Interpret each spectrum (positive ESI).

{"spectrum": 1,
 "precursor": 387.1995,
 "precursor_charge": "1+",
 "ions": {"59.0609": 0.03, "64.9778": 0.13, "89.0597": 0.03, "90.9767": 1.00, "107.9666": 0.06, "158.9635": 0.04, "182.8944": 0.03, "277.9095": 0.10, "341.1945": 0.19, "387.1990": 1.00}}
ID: Tentative composition C17H32NaO8+. This ion alone may not settle the call. Some main peaks are unassigned, so the spectrum may be mixed. Retention 7.7 min.

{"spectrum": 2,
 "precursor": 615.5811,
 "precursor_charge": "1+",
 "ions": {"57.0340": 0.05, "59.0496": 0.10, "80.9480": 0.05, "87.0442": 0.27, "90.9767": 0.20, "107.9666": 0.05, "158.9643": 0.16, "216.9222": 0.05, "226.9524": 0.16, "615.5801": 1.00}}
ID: Reads as inorganic or metal-containing ion. (p = 0.80). Retention 7.7 min.

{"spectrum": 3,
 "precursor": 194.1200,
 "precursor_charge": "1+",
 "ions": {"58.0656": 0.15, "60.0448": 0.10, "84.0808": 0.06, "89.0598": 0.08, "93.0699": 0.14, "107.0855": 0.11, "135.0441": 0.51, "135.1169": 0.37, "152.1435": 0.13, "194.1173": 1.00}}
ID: Tentative composition C11H16NO2+. (p = 0.80). Retention 7.7 min.
Peaks:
  58.0656 C3H8N+ loss of C8H8O2
  60.0448 C2H6NO+ loss of C9H10O
  84.0808 C5H10N+ loss of C6H6O2
  93.0699 C7H9+ loss of C4H7NO2
  107.0855 C8H11+ loss of C3H5NO2
  135.0441 C8H7O2+ loss of C3H9N
  135.1169 C10H15+ loss of CHNO2
  194.1173 C11H16NO2+ (precursor)

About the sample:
Instrument: Q Exactive
Run type: blank
Method: C18 positive ESI, Q Exactive
Data set: Amerindians UrbanizationGradient
